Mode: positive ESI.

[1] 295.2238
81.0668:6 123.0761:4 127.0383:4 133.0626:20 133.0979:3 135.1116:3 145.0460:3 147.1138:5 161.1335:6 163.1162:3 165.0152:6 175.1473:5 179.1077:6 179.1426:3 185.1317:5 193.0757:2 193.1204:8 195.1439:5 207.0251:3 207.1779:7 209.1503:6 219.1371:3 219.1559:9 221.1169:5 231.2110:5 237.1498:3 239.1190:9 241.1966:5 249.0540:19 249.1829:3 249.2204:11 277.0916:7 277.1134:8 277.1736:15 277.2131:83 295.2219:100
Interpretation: Precursor loses H2O to 277.2131, CH2O2 to 249.2204. Small ions: 161.1335 C12H17+. Formula candidates: C16H32NaO3+ (50% of fragment height). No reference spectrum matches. Retention 20.2 min.

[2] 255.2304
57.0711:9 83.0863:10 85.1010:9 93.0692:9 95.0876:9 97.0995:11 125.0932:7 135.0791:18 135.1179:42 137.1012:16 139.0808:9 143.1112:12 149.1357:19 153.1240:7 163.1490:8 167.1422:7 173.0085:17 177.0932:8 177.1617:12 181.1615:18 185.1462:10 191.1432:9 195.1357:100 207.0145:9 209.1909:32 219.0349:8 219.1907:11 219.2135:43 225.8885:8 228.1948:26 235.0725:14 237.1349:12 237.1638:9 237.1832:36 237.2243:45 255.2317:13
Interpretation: Composition C16H31O2+; not identified further. This scan alone may not settle the call. Retention 20.2 min.

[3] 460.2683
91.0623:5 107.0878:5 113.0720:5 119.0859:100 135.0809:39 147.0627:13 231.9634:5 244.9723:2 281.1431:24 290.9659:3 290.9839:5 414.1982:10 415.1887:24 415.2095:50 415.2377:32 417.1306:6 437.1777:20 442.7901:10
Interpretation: Best ion formula, uncertain: C26H38NO6+. Retention 20.2 min.
Peaks:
- 415.2095 = C24H31O6+ loss of C2H7N
- 135.0809 = C9H11O+
- 119.0859 = C9H11+

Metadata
Source: Aspergillus sydowii
Acquired on: TripleTOF 5600
Time: 4 days
Treatment: 1 M NaCl (optimal)
Method: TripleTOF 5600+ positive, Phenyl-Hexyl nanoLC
Material: culture supernatant
Strain: EXF-12860
Study: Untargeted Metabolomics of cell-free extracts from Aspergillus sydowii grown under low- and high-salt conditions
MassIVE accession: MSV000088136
